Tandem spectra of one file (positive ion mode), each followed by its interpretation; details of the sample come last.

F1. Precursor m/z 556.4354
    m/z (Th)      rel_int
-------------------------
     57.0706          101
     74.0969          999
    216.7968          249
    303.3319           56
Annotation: Tentative formulas, best first: C35H58NO4+ 0.41. Low-mass fragments fit 74.0969 C4H12N+. Eluted at 824 s.

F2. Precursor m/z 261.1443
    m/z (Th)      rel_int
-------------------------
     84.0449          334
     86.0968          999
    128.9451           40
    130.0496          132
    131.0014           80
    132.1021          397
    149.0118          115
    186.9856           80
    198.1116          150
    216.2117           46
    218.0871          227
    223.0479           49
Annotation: Tentatively gamma-Glutamylleucine, CC(C)CC(NC(=O)CCC(N)C(=O)O)C(=O)O or a related isomer (C11H20N2O5, [M+H]+). Likely class: Carboxylic acids and derivatives. Confidence 0.55. Eluted at 1021 s.
Peak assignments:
- 132.1021 C6H14NO2+
- 130.0496 C5H8NO3+
- 86.0968 C5H12N+
- 84.0449 C4H6NO+
Candidates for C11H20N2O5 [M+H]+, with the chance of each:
- gamma-Glutamylleucine, CC(C)CC(NC(=O)CCC(N)C(=O)O)C(=O)O 55%
- gamma-Glu-Ile, CCC(C)C(NC(=O)CCC(N)C(=O)O)C(=O)O 15%
- 2-[[(4S)-4-amino-4-carboxybutanoyl]amino]hexanoic acid, CCCCC(NC(=O)CCC(N)C(=O)O)C(=O)O 8%
- other 22%

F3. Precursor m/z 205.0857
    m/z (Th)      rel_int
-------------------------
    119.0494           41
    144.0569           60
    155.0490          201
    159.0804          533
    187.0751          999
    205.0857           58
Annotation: Ion C12H13O3+, likely [M+H]+ of C12H12O3; structure open. Confidence 0.83. Eluted at 848 s.
Peak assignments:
- 205.0857 C12H13O3+ (precursor)
- 187.0751 C12H11O2+
- 159.0804 C11H11O+
- 155.0490 C11H7O+
- 119.0494 C8H7O+
Candidates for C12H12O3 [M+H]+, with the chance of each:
- 3-butylidene-7-hydroxyphthalide, CCCC=C1OC(=O)c2c(O)cccc21 7%
- 3-butylidene-4-hydroxy-2-benzofuran-1-one, CCCC=C1OC(=O)c2cccc(O)c21 5%
- other 88%

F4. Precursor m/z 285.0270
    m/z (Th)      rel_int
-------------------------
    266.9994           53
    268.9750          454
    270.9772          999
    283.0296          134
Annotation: Likely inorganic or metal-containing ion. Confidence 0.80. Eluted at 961 s.

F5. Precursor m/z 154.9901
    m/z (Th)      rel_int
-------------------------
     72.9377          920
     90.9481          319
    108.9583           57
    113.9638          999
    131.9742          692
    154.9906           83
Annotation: Likely inorganic or metal-containing ion. Confidence 0.80. Eluted at 831 s.

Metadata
Source: Synechococcus elongatus
Mass spectrometer: Q Exactive HF
Preparation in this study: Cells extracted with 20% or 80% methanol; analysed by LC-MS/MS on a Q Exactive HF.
Genotype: wild type
Strain: PCC 7942
Extract: 80% methanol
Study: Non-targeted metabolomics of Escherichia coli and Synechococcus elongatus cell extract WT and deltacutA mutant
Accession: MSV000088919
